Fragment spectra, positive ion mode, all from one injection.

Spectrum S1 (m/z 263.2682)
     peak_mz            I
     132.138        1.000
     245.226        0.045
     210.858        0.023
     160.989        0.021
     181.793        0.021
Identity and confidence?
Best ion formula, uncertain: C14H35N2O2+. A better scan would help confirm this. RT 85.3 min.
Peaks: 132.138 = C7H18NO+

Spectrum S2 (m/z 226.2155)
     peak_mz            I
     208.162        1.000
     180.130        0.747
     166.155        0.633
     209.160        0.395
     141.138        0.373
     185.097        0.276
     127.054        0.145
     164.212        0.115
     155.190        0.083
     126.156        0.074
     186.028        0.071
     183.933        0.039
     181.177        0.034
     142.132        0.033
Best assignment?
Best ion formula, uncertain: C14H28NO+. This ion alone may not settle the call. Some main peaks are unassigned, so the spectrum may be mixed. RT 85.4 min.

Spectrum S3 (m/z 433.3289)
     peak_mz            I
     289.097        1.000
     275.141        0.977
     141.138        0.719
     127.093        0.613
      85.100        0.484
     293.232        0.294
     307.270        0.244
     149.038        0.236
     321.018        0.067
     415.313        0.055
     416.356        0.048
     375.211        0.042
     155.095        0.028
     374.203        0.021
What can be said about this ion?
Best ion formula, uncertain: C27H45O4+. A better scan would help confirm this. Some main peaks are unassigned, so the spectrum may be mixed. RT 85.5 min.

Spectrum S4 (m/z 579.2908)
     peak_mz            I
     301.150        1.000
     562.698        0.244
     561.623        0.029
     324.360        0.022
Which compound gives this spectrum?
Best ion formula, uncertain: C32H44NaO8+. A better scan would help confirm this. Some main peaks are unassigned, so the spectrum may be mixed. RT 85.6 min.

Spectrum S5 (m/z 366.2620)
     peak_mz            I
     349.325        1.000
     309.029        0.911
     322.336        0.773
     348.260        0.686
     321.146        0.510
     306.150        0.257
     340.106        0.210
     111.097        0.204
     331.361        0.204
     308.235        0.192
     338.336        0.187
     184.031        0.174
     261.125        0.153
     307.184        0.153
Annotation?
Best ion formula, uncertain: C21H36NO4+. A better scan would help confirm this. Some main peaks are unassigned, so the spectrum may be mixed. RT 85.7 min.

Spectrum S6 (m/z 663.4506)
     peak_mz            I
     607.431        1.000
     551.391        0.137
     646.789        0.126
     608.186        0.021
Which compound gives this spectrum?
The ion is C42H64O4P+. A better scan would help confirm this. RT 85.8 min.

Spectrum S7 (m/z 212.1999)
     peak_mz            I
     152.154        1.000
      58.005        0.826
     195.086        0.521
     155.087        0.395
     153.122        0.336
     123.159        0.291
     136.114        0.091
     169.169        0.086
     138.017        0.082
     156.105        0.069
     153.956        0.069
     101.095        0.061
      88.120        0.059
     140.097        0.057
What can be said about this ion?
Best ion formula, uncertain: C13H26NO+. Some main peaks are unassigned, so the spectrum may be mixed. RT 85.9 min.

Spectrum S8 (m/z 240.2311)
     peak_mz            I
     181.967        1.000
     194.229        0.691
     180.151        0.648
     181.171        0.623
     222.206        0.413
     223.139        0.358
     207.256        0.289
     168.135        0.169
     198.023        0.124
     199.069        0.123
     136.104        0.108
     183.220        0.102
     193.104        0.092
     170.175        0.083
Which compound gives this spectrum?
Best ion formula, uncertain: C15H30NO+. RT 85.9 min.

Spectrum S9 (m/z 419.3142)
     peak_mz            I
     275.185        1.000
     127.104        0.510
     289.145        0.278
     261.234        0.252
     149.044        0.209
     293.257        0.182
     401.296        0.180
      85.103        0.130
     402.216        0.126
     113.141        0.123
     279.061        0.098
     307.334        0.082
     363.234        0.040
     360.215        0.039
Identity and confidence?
Best ion formula, uncertain: C26H43O4+. A better scan would help confirm this. Some main peaks are unassigned, so the spectrum may be mixed. RT 86.0 min.

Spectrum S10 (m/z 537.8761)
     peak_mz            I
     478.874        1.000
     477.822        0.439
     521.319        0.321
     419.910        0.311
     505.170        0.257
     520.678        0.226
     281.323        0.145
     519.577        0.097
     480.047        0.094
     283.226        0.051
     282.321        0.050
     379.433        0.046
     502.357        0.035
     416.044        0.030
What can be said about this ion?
Reads as inorganic or metal-containing ion. A better scan would help confirm this. RT 86.0 min.

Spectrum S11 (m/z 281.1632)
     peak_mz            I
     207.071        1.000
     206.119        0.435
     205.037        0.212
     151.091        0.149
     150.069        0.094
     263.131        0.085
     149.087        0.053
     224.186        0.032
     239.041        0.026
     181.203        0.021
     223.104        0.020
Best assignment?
Best ion formula, uncertain: C18H21N2O+. A better scan would help confirm this. Some main peaks are unassigned, so the spectrum may be mixed. RT 86.0 min.

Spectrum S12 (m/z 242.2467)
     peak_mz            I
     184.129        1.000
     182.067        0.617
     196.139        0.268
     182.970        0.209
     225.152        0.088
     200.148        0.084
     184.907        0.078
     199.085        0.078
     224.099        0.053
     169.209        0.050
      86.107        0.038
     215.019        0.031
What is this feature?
Best ion formula, uncertain: C15H32NO+. A better scan would help confirm this. Some main peaks are unassigned, so the spectrum may be mixed. RT 86.1 min.

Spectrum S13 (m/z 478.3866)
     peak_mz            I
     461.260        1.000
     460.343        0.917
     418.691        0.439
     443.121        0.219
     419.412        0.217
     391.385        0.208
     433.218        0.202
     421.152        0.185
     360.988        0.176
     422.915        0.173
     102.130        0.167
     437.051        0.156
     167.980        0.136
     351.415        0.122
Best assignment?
Best ion formula, uncertain: C29H52NO4+. RT 86.3 min.

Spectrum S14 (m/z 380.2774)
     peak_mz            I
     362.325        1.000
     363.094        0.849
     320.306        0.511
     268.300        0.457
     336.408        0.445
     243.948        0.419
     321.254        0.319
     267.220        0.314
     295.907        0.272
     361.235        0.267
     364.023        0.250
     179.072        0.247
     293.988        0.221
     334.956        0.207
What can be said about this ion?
Best ion formula, uncertain: C22H38NO4+. Some main peaks are unassigned, so the spectrum may be mixed. RT 86.3 min.

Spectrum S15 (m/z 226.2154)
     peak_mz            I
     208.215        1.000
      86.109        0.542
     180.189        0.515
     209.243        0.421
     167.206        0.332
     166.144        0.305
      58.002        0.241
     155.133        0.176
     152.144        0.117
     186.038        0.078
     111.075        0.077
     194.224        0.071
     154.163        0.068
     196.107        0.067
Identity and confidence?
Best ion formula, uncertain: C14H28NO+. This ion alone may not settle the call. Some main peaks are unassigned, so the spectrum may be mixed. RT 86.5 min.

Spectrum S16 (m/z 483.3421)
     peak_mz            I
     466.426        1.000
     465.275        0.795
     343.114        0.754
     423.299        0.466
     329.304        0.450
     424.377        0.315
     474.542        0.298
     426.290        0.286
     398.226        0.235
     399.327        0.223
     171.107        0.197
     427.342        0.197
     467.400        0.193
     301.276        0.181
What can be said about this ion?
The ion is C29H48NaO4+. A better scan would help confirm this. RT 86.5 min.

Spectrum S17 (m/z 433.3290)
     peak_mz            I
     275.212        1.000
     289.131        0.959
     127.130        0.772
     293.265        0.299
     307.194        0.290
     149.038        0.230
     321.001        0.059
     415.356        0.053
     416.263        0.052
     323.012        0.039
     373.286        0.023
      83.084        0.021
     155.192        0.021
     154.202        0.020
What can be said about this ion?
Best ion formula, uncertain: C27H45O4+. A better scan would help confirm this. Some main peaks are unassigned, so the spectrum may be mixed. RT 86.5 min.

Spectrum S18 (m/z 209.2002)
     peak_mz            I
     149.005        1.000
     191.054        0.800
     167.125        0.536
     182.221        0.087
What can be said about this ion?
Reads as siloxane background ion. A better scan would help confirm this. RT 86.6 min.

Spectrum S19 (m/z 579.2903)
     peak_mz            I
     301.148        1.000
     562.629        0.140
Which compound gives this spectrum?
Best ion formula, uncertain: C32H44NaO8+. A better scan would help confirm this. Some main peaks are unassigned, so the spectrum may be mixed. RT 86.7 min.

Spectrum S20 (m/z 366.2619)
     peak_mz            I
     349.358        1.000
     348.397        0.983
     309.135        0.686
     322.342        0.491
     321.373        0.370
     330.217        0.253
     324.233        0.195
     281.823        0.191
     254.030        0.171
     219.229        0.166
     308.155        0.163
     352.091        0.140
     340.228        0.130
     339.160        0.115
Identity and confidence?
Best ion formula, uncertain: C21H36NO4+. Some main peaks are unassigned, so the spectrum may be mixed. RT 86.8 min.

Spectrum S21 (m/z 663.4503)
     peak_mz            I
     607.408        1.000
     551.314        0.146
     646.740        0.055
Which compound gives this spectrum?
The ion is C42H64O4P+. A better scan would help confirm this. RT 86.9 min.

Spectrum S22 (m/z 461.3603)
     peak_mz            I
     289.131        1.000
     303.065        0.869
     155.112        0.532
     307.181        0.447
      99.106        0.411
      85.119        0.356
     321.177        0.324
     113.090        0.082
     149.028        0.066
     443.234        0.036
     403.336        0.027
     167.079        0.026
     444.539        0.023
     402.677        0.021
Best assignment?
Best ion formula, uncertain: C29H49O4+. This ion alone may not settle the call. Some main peaks are unassigned, so the spectrum may be mixed. RT 86.9 min.

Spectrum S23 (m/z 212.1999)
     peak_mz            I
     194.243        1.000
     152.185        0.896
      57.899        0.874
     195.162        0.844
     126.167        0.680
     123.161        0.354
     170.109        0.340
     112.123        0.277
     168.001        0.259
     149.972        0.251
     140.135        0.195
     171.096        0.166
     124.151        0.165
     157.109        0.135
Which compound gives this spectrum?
Best ion formula, uncertain: C13H26NO+. Some main peaks are unassigned, so the spectrum may be mixed. RT 87.0 min.

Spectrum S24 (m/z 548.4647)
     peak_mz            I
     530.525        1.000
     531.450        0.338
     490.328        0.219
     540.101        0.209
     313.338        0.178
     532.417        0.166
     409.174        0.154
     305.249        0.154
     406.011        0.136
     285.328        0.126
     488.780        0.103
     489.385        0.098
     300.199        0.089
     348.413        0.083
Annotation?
The ion is C34H62NO4+. A better scan would help confirm this. Some main peaks are unassigned, so the spectrum may be mixed. RT 87.0 min.

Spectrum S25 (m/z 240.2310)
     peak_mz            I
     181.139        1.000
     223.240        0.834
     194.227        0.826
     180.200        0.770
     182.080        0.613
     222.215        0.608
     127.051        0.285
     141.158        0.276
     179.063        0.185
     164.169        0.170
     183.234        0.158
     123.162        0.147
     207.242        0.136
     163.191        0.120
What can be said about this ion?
Best ion formula, uncertain: C15H30NO+. Some main peaks are unassigned, so the spectrum may be mixed. RT 87.0 min.

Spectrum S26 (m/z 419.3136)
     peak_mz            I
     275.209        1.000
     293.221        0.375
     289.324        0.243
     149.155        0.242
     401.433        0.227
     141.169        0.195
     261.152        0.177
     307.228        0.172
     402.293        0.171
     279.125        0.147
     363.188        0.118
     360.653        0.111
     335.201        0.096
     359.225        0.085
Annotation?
Best ion formula, uncertain: C26H43O4+. A better scan would help confirm this. Some main peaks are unassigned, so the spectrum may be mixed. RT 87.0 min.

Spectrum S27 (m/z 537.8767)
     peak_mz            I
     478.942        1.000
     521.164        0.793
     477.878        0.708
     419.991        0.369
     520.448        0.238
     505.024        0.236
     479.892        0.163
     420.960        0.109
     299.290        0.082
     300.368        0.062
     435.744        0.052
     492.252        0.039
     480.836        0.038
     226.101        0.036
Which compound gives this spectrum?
Reads as inorganic or metal-containing ion. A better scan would help confirm this. RT 87.1 min.

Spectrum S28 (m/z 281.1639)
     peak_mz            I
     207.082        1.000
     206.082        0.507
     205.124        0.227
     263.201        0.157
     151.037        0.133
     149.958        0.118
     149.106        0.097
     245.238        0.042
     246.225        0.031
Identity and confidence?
Best ion formula, uncertain: C18H21N2O+. A better scan would help confirm this. Some main peaks are unassigned, so the spectrum may be mixed. RT 87.1 min.

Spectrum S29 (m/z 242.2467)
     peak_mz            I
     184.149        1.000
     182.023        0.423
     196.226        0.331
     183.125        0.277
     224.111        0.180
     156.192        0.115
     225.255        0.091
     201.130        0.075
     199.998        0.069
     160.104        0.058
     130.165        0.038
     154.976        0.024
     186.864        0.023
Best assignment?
Best ion formula, uncertain: C15H32NO+. A better scan would help confirm this. Some main peaks are unassigned, so the spectrum may be mixed. RT 87.2 min.

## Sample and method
Source: Homo sapiens
Instrument: LTQ Orbitrap Velos
Study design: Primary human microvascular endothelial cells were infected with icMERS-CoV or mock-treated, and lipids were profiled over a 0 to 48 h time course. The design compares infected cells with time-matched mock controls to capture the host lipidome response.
Sample metadata: extract: MPLEx chloroform phase (lipids); method: lipidomics, positive mode, HSS T3 column, LTQ Orbitrap Velos; material: primary human microvascular endothelial cells; treatment: mock infection; time: 36 h
Title: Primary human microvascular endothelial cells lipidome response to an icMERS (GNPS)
